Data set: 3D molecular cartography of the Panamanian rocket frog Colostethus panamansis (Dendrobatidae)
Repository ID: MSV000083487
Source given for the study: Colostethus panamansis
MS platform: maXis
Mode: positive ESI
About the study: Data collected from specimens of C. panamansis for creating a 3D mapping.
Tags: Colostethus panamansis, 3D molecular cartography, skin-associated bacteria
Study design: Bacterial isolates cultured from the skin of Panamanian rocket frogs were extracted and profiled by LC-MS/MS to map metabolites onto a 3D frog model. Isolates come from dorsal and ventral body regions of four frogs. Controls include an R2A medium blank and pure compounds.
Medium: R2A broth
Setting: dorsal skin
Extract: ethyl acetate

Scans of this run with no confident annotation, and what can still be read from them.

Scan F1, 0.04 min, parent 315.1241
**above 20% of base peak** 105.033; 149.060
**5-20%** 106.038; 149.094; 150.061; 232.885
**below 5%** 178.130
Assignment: Likely Diethylene glycol dibenzoate, O=C(OCCOCCOC(=O)c1ccccc1)c1ccccc1 or a close isomer (C18H18O5, [M+H]+).
Assigned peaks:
105.033 = C7H5O+
149.060 = C9H9O2+
149.094 = C10H13O+
Structure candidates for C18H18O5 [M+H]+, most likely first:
44% Diethylene glycol dibenzoate, O=C(OCCOCCOC(=O)c1ccccc1)c1ccccc1
56% not listed

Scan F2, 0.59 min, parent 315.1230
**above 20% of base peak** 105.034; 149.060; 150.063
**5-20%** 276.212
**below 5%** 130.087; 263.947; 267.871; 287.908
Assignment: Likely Diethylene glycol dibenzoate, O=C(OCCOCCOC(=O)c1ccccc1)c1ccccc1 (C18H18O5, [M+H]+). This scan alone may not settle the call.
Assigned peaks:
105.034 = C7H5O+ benzoyl
149.060 = C9H9O2+ (piece *CCOC(=O)c1ccccc1)
Structure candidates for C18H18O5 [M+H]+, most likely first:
83% Diethylene glycol dibenzoate, O=C(OCCOCCOC(=O)c1ccccc1)c1ccccc1
17% not listed

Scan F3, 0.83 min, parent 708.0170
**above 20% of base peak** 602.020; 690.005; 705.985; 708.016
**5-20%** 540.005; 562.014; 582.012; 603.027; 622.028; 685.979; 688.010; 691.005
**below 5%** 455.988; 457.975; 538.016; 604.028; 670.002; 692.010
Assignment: Mass differences fit H2O to 690.005. No formula scored well. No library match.

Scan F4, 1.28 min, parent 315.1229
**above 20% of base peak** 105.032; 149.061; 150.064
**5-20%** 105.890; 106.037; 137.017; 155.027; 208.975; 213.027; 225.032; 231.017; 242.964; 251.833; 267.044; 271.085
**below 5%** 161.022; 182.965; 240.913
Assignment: Likely Diethylene glycol dibenzoate, O=C(OCCOCCOC(=O)c1ccccc1)c1ccccc1 (C18H18O5, [M+H]+). This scan alone may not settle the call.
Assigned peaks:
105.032 = C7H5O+ benzoyl
149.061 = C9H9O2+ (piece *CCOC(=O)c1ccccc1)
161.022 = C9H5O3+
Structure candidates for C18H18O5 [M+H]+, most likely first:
86% Diethylene glycol dibenzoate, O=C(OCCOCCOC(=O)c1ccccc1)c1ccccc1
14% not listed

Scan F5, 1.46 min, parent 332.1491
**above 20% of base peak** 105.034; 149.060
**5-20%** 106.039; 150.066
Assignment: Tentatively Diethylene glycol dibenzoate, O=C(OCCOCCOC(=O)c1ccccc1)c1ccccc1 (C18H18O5, [M+NH4]+). Class: Benzene and substituted derivatives.
Assigned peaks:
105.034 = C7H5O+
149.060 = C9H9O2+
Structure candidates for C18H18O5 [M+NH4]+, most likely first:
54% Diethylene glycol dibenzoate, O=C(OCCOCCOC(=O)c1ccccc1)c1ccccc1
46% not listed

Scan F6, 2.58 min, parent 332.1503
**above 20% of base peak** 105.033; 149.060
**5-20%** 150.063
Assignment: Tentatively Diethylene glycol dibenzoate, O=C(OCCOCCOC(=O)c1ccccc1)c1ccccc1 (C18H18O5, [M+NH4]+). Class: Benzene and substituted derivatives.
Assigned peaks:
105.033 = C7H5O+
149.060 = C9H9O2+
Structure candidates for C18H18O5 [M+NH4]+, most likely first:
55% Diethylene glycol dibenzoate, O=C(OCCOCCOC(=O)c1ccccc1)c1ccccc1
45% not listed

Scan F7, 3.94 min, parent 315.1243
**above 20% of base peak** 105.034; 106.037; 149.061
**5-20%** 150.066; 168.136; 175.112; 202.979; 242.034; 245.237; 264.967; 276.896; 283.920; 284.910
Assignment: Likely Diethylene glycol dibenzoate, O=C(OCCOCCOC(=O)c1ccccc1)c1ccccc1 or a close isomer (C18H18O5, [M+H]+).
Assigned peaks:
105.034 = C7H5O+
149.061 = C9H9O2+
175.112 = C12H15O+
Structure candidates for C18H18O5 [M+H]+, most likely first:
46% Diethylene glycol dibenzoate, O=C(OCCOCCOC(=O)c1ccccc1)c1ccccc1
54% not listed

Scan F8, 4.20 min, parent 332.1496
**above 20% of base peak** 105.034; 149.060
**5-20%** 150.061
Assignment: Likely Diethylene glycol dibenzoate, O=C(OCCOCCOC(=O)c1ccccc1)c1ccccc1 (C18H18O5, [M+NH4]+). Class: Benzene and substituted derivatives. This scan alone may not settle the call.
Assigned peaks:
105.034 = C7H5O+ benzoyl
149.060 = C9H9O2+ (piece *CCOC(=O)c1ccccc1)
Structure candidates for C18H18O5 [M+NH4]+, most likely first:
85% Diethylene glycol dibenzoate, O=C(OCCOCCOC(=O)c1ccccc1)c1ccccc1
15% not listed
